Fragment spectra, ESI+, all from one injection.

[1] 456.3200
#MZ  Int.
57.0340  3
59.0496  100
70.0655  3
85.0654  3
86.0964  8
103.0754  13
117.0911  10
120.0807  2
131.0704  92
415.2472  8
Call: By mass alone: 131.0704 C6H11O3+, 117.0911 C6H13O2+, 103.0754 C5H11O2+, 86.0964 C5H12N+, 59.0496 C3H7O+. RT 4.2 min.

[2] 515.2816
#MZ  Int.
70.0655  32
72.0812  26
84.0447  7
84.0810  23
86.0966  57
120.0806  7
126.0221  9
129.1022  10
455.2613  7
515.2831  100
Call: Precursor loses C2H4O2 to 455.2613. By mass alone: 120.0806 C8H10N+, 86.0966 C5H12N+, 84.0810 C5H10N+, 84.0447 C4H6NO+, 72.0812 C4H10N+, 70.0655 C4H8N+. Possible markers: 86.0966 (leucine or isoleucine immonium), 84.0810 (lysine or pipecolate immonium), 70.0655 (proline immonium). RT 4.0 min.

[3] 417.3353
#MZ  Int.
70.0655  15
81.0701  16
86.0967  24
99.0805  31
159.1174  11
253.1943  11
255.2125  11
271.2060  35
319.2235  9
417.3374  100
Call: By mass alone: 159.1174 C12H15+, 99.0805 C6H11O+, 86.0967 C5H12N+, 81.0701 C6H9+, 70.0655 C4H8N+. Possible markers: 86.0967 (leucine or isoleucine immonium), 70.0655 (proline immonium). RT 4.0 min.

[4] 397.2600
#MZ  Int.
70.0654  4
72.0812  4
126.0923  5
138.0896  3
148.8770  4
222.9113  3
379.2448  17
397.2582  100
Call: By mass alone: 72.0812 C4H10N+, 70.0654 C4H8N+. Possible markers: 70.0654 (proline immonium). RT 4.1 min.

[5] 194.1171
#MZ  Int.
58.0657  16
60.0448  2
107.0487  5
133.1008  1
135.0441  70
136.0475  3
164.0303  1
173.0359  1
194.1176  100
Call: [M]+ of C11H16NO2; best candidate, uncertain: (4-carboxyphenyl)methyl-trimethylazanium, C[N+](C)(C)Cc1ccc(C(=O)O)cc1. Confidence 0.58. RT 3.8 min.
Annotated peaks: 58.0657 = C3H8N+ (loss of C8H8O2); 107.0487 = C7H7O+ (loss of C4H9NO); 135.0441 = C8H7O2+ (loss of C3H9N); 194.1176 = C11H16NO2+ (precursor)
Structure candidates for C11H16NO2 [M]+, most likely first: (4-carboxyphenyl)methyl-trimethylazanium, C[N+](C)(C)Cc1ccc(C(=O)O)cc1 (0.58); (3-carboxyphenyl)methyl-trimethylazanium, C[N+](C)(C)Cc1cccc(C(=O)O)c1 (0.06); not listed (0.36)

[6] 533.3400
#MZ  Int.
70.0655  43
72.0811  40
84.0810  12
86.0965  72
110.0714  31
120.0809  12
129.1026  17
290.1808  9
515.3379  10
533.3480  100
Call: By mass alone: 120.0809 C8H10N+, 110.0714 C5H8N3+, 86.0965 C5H12N+, 84.0810 C5H10N+, 72.0811 C4H10N+, 70.0655 C4H8N+. Possible markers: 120.0809 (phenylalanine immonium), 110.0714 (histidine immonium), 86.0965 (leucine or isoleucine immonium). RT 4.0 min.

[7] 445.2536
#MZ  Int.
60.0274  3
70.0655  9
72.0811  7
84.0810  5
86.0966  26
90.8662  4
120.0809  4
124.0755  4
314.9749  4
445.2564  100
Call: Formula candidates: C21H37N2O8+, score 0.20. By mass alone: 120.0809 C8H10N+, 86.0966 C5H12N+, 84.0810 C5H10N+, 72.0811 C4H10N+, 70.0655 C4H8N+. Possible markers: 86.0966 (leucine or isoleucine immonium), 84.0810 (lysine or pipecolate immonium), 70.0655 (proline immonium). RT 3.9 min.

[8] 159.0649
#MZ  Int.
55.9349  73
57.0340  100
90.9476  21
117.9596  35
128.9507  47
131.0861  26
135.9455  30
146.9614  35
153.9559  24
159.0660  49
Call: Best ion formula, uncertain: C7H11O4+. RT 4.1 min.

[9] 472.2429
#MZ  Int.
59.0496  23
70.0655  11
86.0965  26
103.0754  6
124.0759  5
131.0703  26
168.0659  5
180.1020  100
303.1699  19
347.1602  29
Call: Best ion formula, uncertain: C25H34N3O6+. Another ion of the same compound would help confirm this. Confidence 0.51. RT 3.7 min.
Annotated peaks: 59.0496 = C3H7O+; 70.0655 = C4H8N+; 86.0965 = C5H12N+; 103.0754 = C5H11O2+; 124.0759 = C7H10NO+; 131.0703 = C6H11O3+; 168.0659 = C8H10NO3+; 180.1020 = C10H14NO2+; 303.1699 = C17H23N2O3+ (loss of C8H11NO3); 347.1602 = C18H23N2O5+ (loss of C7H11NO)

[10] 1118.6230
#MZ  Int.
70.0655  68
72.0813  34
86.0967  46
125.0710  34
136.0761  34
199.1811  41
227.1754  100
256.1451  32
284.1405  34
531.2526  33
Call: C56H84N11O13+; most likely C56H83N11O13 as [M+H]+. No structure assigned. Confidence 0.73. RT 3.8 min.
Annotated peaks: 70.0655 = C4H8N+; 72.0813 = C4H10N+; 86.0967 = C5H12N+; 125.0710 = C6H9N2O+; 136.0761 = C8H10NO+; 199.1811 = C11H23N2O+; 227.1754 = C12H23N2O2+; 256.1451 = C15H18N3O+; 284.1405 = C16H18N3O2+
Structure candidates for C56H83N11O13 [M+H]+, most likely first: CC(C)CC(N)C(=O)NC(CC(C)C)C(=O)NC(C(=O)NC(C(=O)NC(Cc1ccc(O)cc1)C(=O)N1CCCC1C(=O)NC(Cc1c[nH]c2ccccc12)C(=O)NC(C(=O)NC(CCC(N)=O)C(=O)O)C(C)O)C(C)C)C(C)C (in silico) (0.16); not listed (0.84)

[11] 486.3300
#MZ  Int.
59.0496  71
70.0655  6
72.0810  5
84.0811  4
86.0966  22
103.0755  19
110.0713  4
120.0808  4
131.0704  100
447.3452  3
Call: Formula candidates: C26H45N3NaO4+, score 0.12. By mass alone: 131.0704 C6H11O3+, 103.0755 C5H11O2+, 86.0966 C5H12N+, 72.0810 C4H10N+, 70.0655 C4H8N+, 59.0496 C3H7O+. Possible markers: 86.0966 (leucine or isoleucine immonium). RT 4.0 min.

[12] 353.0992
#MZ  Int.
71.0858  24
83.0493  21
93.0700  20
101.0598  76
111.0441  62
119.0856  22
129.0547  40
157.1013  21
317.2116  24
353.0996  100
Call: Formula candidates: C16H21N2O3S2+, score 0.19. By mass alone: 157.1013 C12H13+, 129.0547 C6H9O3+, 119.0856 C9H11+, 111.0441 C6H7O2+, 101.0598 C5H9O2+, 93.0700 C7H9+, 83.0493 C5H7O+, 71.0858 C5H11+. RT 3.8 min.

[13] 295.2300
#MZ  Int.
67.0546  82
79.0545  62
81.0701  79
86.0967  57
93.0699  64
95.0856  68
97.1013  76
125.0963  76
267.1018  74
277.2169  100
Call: By mass alone: 95.0856 C7H11+, 93.0699 C7H9+, 86.0967 C5H12N+, 81.0701 C6H9+, 79.0545 C6H7+, 67.0546 C5H7+. Possible markers: 86.0967 (leucine or isoleucine immonium). RT 3.8 min.

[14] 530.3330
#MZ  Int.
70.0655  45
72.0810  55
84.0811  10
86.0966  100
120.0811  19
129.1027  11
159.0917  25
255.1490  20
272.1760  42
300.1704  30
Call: Best ion formula, uncertain: C28H44N5O5+. Another ion of the same compound would help confirm this. Confidence 0.75. RT 3.9 min.
Annotated peaks: 70.0655 = C4H8N+; 72.0810 = C4H10N+; 84.0811 = C5H10N+; 86.0966 = C5H12N+; 120.0811 = C8H10N+; 159.0917 = C10H11N2+; 255.1490 = C16H19N2O+; 272.1760 = C16H22N3O+; 300.1704 = C17H22N3O2+

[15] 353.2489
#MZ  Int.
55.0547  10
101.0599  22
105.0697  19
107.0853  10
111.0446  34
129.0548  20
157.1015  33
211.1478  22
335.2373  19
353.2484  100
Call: By mass alone: 157.1015 C12H13+, 129.0548 C6H9O3+, 111.0446 C6H7O2+, 107.0853 C8H11+, 105.0697 C8H9+, 101.0599 C5H9O2+, 55.0547 C4H7+. RT 3.9 min.

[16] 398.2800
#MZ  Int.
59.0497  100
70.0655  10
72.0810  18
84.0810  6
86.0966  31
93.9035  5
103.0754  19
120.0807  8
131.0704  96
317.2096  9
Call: By mass alone: 131.0704 C6H11O3+, 120.0807 C8H10N+, 103.0754 C5H11O2+, 86.0966 C5H12N+, 84.0810 C5H10N+, 72.0810 C4H10N+, 70.0655 C4H8N+, 59.0497 C3H7O+. Possible markers: 86.0966 (leucine or isoleucine immonium). RT 3.8 min.

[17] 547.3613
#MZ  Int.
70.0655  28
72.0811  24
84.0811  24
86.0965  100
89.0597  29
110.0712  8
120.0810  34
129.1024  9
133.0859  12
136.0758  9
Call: By mass alone: 136.0758 C8H10NO+, 133.0859 C6H13O3+, 120.0810 C8H10N+, 110.0712 C5H8N3+, 89.0597 C4H9O2+, 86.0965 C5H12N+, 84.0811 C5H10N+, 72.0811 C4H10N+, 70.0655 C4H8N+. Possible markers: 120.0810 (phenylalanine immonium), 89.0597 (polyethylene glycol unit), 86.0965 (leucine or isoleucine immonium). RT 4.0 min.

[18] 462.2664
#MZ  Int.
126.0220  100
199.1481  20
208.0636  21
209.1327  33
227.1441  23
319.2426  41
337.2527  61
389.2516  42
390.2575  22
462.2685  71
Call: Best ion formula, uncertain: C26H40NO4S+. Confidence 0.54. RT 4.2 min.
Annotated peaks: 126.0220 = C2H8NO3S+; 199.1481 = C15H19+; 208.0636 = C7H14NO4S+; 209.1327 = C16H17+; 227.1441 = C16H19O+; 319.2426 = C24H31+ (loss of C2H9NO4S); 337.2527 = C24H33O+ (loss of C2H7NO3S); 389.2516 = C24H37O2S+ (loss of C2H3NO2); 390.2575 = C24H38O2S+•; 462.2685 = C26H40NO4S+ (precursor)

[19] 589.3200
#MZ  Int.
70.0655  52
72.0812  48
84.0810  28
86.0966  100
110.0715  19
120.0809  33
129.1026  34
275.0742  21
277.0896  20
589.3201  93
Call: Formula candidates: C25H45N6O10+, score 0.10. By mass alone: 120.0809 C8H10N+, 110.0715 C5H8N3+, 86.0966 C5H12N+, 84.0810 C5H10N+, 72.0812 C4H10N+, 70.0655 C4H8N+. Possible markers: 120.0809 (phenylalanine immonium), 110.0715 (histidine immonium), 86.0966 (leucine or isoleucine immonium). RT 4.0 min.

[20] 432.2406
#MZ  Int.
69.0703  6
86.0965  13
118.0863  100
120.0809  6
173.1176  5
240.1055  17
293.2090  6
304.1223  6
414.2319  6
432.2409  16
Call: Best ion formula, uncertain: C21H38NO6S+. A better scan would help confirm this. Confidence 0.65. RT 3.9 min.
Annotated peaks: 69.0703 = C5H9+; 86.0965 = C5H12N+; 118.0863 = C5H12NO2+; 120.0809 = C8H10N+; 173.1176 = C9H17O3+; 240.1055 = C12H18NO2S+ (loss of C9H20O4); 304.1223 = C13H22NO5S+ (loss of C8H16O); 414.2319 = C21H36NO5S+ (loss of H2O); 432.2409 = C21H38NO6S+ (precursor)

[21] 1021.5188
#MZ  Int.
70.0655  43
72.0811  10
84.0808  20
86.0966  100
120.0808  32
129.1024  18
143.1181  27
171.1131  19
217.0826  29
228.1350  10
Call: Best ion formula, uncertain: C46H73N10O16+. Confidence 0.69. RT 3.8 min.
Annotated peaks: 70.0655 = C4H8N+; 72.0811 = C4H10N+; 84.0808 = C5H10N+; 86.0966 = C5H12N+; 120.0808 = C8H10N+; 143.1181 = C7H15N2O+; 171.1131 = C8H15N2O2+; 228.1350 = C10H18N3O3+

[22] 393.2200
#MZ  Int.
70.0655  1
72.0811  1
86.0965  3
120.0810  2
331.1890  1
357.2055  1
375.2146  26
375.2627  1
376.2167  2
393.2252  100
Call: By mass alone: 120.0810 C8H10N+, 86.0965 C5H12N+. RT 3.8 min.

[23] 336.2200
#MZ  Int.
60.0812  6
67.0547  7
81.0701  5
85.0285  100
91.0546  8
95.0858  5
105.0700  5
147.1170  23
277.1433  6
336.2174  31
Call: Formula candidates: C16H34NO4S+, score 0.86. Top candidate: [M+H]+ of C16H33NO4S. If C16H34NO4S+: fragment formulas: 147.1170 C11H15+, 105.0700 C8H9+, 95.0858 C7H11+, 91.0546 C7H7+, 85.0285 C4H5O2+, 81.0701 C6H9+, 67.0547 C5H7+, 60.0812 C3H10N+. RT 3.9 min.

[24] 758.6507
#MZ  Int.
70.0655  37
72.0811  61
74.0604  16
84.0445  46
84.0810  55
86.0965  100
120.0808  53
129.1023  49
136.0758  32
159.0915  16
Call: By mass alone: 159.0915 C10H11N2+, 136.0758 C8H10NO+, 120.0808 C8H10N+, 86.0965 C5H12N+, 84.0810 C5H10N+, 84.0445 C4H6NO+, 74.0604 C3H8NO+, 72.0811 C4H10N+, 70.0655 C4H8N+. Possible markers: 159.0915 (tryptophan immonium), 136.0758 (tyrosine immonium), 120.0808 (phenylalanine immonium). RT 4.1 min.

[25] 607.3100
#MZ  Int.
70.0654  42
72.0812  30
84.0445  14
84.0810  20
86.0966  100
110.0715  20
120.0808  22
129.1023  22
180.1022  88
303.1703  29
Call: Best ion formula, uncertain: C33H43N4O7+. A better scan would help confirm this. Confidence 0.61. RT 4.0 min.
Annotated peaks: 70.0654 = C4H8N+; 72.0812 = C4H10N+; 84.0445 = C4H6NO+; 84.0810 = C5H10N+; 86.0966 = C5H12N+; 110.0715 = C5H8N3+; 120.0808 = C8H10N+; 180.1022 = C10H14NO2+; 303.1703 = C17H23N2O3+

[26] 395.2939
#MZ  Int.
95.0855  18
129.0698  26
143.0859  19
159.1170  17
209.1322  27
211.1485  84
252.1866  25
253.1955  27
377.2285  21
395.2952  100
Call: By mass alone: 159.1170 C12H15+, 143.0859 C11H11+, 129.0698 C10H9+, 95.0855 C7H11+. RT 4.1 min.

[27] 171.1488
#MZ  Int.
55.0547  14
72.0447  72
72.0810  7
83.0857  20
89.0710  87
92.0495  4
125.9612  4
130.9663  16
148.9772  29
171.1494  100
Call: [M+H]+ of C9H18N2O; best candidate, uncertain: 3-Cyclohexyl-1,1-dimethylurea, CN(C)C(=O)NC1CCCCC1. Confidence 0.57. RT 3.8 min.
Annotated peaks: 55.0547 = C4H7+ (loss of C5H12N2O); 72.0447 = C3H6NO+ (loss of C6H13N); 72.0810 = C4H10N+ (loss of C5H9NO); 83.0857 = C6H11+ (loss of C3H8N2O); 89.0710 = C3H9N2O+ (loss of C6H10); 92.0495 = C6H6N+ (loss of C3H13NO); 171.1494 = C9H19N2O+ (precursor)
Structure candidates for C9H18N2O [M+H]+, most likely first: 3-Cyclohexyl-1,1-dimethylurea, CN(C)C(=O)NC1CCCCC1 (0.57); not listed (0.43)

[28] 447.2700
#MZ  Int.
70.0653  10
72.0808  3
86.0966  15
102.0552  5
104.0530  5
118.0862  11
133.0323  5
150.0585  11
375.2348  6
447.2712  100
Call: By mass alone: 118.0862 C5H12NO2+, 102.0552 C4H8NO2+, 86.0966 C5H12N+, 72.0808 C4H10N+, 70.0653 C4H8N+. Possible markers: 86.0966 (leucine or isoleucine immonium), 70.0653 (proline immonium). RT 3.9 min.

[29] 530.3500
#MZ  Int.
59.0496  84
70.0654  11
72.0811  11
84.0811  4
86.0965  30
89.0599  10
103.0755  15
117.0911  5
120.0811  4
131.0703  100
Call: Formula candidates: C31H48NO6+, score 0.20; C28H52NO6S+, score 0.15. By mass alone: 131.0703 C6H11O3+, 103.0755 C5H11O2+, 89.0599 C4H9O2+, 86.0965 C5H12N+, 72.0811 C4H10N+, 70.0654 C4H8N+, 59.0496 C3H7O+. Possible markers: 86.0965 (leucine or isoleucine immonium). RT 4.1 min.

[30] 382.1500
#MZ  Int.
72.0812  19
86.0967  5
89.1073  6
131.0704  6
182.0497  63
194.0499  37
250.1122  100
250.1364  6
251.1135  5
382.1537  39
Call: By mass alone: 131.0704 C6H11O3+, 89.1073 C4H13N2+, 86.0967 C5H12N+, 72.0812 C4H10N+. RT 4.2 min.

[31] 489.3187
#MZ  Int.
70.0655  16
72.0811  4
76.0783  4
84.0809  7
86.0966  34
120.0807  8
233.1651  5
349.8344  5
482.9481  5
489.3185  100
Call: By mass alone: 120.0807 C8H10N+, 86.0966 C5H12N+, 84.0809 C5H10N+, 72.0811 C4H10N+, 70.0655 C4H8N+. Possible markers: 120.0807 (phenylalanine immonium), 86.0966 (leucine or isoleucine immonium), 84.0809 (lysine or pipecolate immonium). RT 4.1 min.

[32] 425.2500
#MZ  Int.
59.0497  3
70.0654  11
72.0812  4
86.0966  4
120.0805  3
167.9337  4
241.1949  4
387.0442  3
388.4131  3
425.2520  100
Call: By mass alone: 120.0805 C8H10N+, 86.0966 C5H12N+, 72.0812 C4H10N+, 70.0654 C4H8N+, 59.0497 C3H7O+. Possible markers: 120.0805 (phenylalanine immonium), 86.0966 (leucine or isoleucine immonium), 70.0654 (proline immonium). RT 4.1 min.

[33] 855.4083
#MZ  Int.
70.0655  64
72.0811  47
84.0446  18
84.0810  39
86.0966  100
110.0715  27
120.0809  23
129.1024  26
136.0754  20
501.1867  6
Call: By mass alone: 120.0809 C8H10N+, 110.0715 C5H8N3+, 86.0966 C5H12N+, 84.0810 C5H10N+, 84.0446 C4H6NO+, 72.0811 C4H10N+, 70.0655 C4H8N+. Possible markers: 120.0809 (phenylalanine immonium), 110.0715 (histidine immonium), 86.0966 (leucine or isoleucine immonium). RT 3.9 min.

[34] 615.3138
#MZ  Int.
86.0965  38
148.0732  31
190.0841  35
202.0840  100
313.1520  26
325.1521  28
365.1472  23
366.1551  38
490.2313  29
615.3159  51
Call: [M+Na]+ of C33H44N4O6; best candidate, uncertain: Urobilinogen, CCC1=C(C)C(Cc2[nH]c(Cc3[nH]c(CC4NC(=O)C(C)=C4CC)c(C)c3CCC(=O)O)c(CCC(=O)O)c2C)NC1=O. Confidence 0.63. RT 3.8 min.
Annotated peaks: 86.0965 = C5H12N+; 148.0732 = C7H11NNaO+; 190.0841 = C9H13NNaO2+; 202.0840 = C10H13NNaO2+; 490.2313 = C26H33N3NaO5+ (loss of C7H11NO); 615.3159 = C33H44N4NaO6+ (precursor)
Structure candidates for C33H44N4O6 [M+Na]+, most likely first: Urobilinogen, CCC1=C(C)C(Cc2[nH]c(Cc3[nH]c(CC4NC(=O)C(C)=C4CC)c(C)c3CCC(=O)O)c(CCC(=O)O)c2C)NC1=O (0.63); CCC1=C(C)C(Cc2[nH]c(Cc3[nH]c(CC4NC(=O)C(CC)=C4C)c(C)c3CCC(=O)O)c(CCC(=O)O)c2C)NC1=O (0.04); not listed (0.33)

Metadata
Sample origin: Mus musculus
Mass spectrometer: Q Exactive
Preparation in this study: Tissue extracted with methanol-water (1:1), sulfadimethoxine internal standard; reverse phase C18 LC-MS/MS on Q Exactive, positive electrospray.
This injection: method: reverse phase C18, positive ESI, Q Exactive; extract: methanol-water (1:1); material: caecum
Study: ABX 3D Mouse Plates 1-16
